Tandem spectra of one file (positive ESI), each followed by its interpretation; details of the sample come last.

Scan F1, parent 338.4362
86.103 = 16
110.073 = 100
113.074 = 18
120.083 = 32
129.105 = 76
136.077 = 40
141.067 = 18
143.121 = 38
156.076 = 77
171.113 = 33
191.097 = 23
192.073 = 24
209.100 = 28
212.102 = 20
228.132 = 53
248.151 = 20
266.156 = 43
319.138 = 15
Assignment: Fragments with one fitting formula: 136.077 C8H10NO+. Possible markers: 136.077 (tyrosine immonium). Observed at 179 s.

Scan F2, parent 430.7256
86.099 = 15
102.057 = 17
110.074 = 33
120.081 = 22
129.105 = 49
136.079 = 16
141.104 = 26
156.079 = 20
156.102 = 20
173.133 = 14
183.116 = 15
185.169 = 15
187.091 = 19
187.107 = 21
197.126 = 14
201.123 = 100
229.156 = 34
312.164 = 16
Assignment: Fragments with one fitting formula: 173.133 C13H17+, 120.081 C8H10N+. Possible markers: 120.081 (phenylalanine immonium). Observed at 179 s.

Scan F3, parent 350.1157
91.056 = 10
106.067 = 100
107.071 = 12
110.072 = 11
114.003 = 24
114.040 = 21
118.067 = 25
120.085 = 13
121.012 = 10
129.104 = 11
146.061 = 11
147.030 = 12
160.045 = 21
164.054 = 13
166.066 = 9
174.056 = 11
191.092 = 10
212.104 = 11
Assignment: Ion formula C16H20N3O4S+; adduct and structure open. This scan alone may not settle the call. Observed at 181 s.

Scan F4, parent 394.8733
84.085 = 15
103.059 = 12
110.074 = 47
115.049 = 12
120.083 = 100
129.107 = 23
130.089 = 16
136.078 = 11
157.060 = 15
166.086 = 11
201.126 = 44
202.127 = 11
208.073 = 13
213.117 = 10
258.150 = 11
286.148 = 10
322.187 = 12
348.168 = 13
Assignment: Fragments with one fitting formula: 115.049 C4H7N2O2+. Observed at 183 s.

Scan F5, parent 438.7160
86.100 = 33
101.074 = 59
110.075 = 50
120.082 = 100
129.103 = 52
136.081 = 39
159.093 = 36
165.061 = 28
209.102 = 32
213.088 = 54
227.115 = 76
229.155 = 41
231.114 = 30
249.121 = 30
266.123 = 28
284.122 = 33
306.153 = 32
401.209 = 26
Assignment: Fragments with one fitting formula: 129.103 C6H13N2O+. Observed at 186 s.

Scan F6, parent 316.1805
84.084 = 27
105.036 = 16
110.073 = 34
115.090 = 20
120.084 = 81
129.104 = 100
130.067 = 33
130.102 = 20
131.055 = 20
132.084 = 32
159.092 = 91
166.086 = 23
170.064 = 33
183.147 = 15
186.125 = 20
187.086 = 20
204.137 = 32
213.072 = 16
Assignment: Fragments with one fitting formula: 159.092 C10H11N2+. Possible markers: 159.092 (tryptophan immonium). Observed at 187 s.

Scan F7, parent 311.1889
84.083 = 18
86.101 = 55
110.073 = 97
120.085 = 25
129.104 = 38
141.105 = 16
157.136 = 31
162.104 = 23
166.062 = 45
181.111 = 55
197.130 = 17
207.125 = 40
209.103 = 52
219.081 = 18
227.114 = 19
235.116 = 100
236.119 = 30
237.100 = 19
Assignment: Unassigned. Observed at 188 s.

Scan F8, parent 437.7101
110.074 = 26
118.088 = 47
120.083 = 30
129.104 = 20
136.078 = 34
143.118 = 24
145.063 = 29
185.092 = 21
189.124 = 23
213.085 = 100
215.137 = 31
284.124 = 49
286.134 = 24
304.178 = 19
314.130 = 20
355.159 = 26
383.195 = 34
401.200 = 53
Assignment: Unknown. Observed at 191 s.

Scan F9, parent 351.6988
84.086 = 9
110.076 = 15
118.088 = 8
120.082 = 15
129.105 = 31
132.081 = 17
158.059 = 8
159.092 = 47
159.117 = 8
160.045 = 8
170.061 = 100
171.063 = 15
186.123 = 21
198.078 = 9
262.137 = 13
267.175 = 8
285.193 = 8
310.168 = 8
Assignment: Fragments with one fitting formula: 132.081 C9H10N+. Observed at 193 s.

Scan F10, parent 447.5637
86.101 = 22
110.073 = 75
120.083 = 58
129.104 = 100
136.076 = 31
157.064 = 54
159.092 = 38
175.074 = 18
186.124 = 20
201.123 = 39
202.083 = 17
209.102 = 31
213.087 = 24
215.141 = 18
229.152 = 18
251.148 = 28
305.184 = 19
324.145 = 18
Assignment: Fragments with one fitting formula: 159.092 C10H11N2+, 136.076 C8H10NO+. Possible markers: 159.092 (tryptophan immonium), 136.076 (tyrosine immonium). Observed at 193 s.

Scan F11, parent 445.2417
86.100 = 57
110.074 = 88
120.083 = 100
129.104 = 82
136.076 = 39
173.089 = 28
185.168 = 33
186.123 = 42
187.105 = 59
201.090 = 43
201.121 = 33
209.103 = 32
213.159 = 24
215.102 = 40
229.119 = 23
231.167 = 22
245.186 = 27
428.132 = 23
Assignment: Fragments with one fitting formula: 136.076 C8H10NO+. Possible markers: 136.076 (tyrosine immonium). Observed at 199 s.

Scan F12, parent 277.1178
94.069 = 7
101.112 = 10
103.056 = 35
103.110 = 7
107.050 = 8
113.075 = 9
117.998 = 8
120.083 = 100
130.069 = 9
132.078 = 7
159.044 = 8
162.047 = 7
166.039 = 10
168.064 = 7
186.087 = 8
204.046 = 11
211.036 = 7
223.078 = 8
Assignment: Tentative composition C14H17N2O4+. Much of the strong signal is not assigned to this ion. Observed at 200 s.

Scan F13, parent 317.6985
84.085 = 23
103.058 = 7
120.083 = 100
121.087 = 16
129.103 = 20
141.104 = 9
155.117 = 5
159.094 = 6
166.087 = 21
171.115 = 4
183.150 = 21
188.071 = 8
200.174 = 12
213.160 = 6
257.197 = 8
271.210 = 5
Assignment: Unknown. Observed at 204 s.

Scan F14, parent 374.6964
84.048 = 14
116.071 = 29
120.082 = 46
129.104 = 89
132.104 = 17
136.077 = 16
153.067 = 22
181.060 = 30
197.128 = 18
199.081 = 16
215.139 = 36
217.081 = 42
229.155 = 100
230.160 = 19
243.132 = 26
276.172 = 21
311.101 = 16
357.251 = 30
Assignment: Fragments with one fitting formula: 116.071 C5H10NO2+. Observed at 204 s.

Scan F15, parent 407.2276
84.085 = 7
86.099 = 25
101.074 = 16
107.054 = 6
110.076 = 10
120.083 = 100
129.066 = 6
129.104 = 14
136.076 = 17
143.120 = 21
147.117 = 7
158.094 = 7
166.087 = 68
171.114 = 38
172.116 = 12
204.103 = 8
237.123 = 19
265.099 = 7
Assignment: C20H31N4O5+; most likely C20H30N4O5 as [M+H]+. No structure assigned. Much of the strong signal is not assigned to this ion. Observed at 204 s.

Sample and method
Source: Homo sapiens
Instrument: maXis
Study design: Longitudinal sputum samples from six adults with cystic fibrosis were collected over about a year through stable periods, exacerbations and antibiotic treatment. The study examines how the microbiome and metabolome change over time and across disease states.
Sample metadata: extract: ethyl acetate and methanol; material: sputum; clinical group: cystic fibrosis; method: Bruker maXis Impact II, C18 reversed-phase LC-MS/MS
Study: Longitudinal CF Sputum Samples
Repository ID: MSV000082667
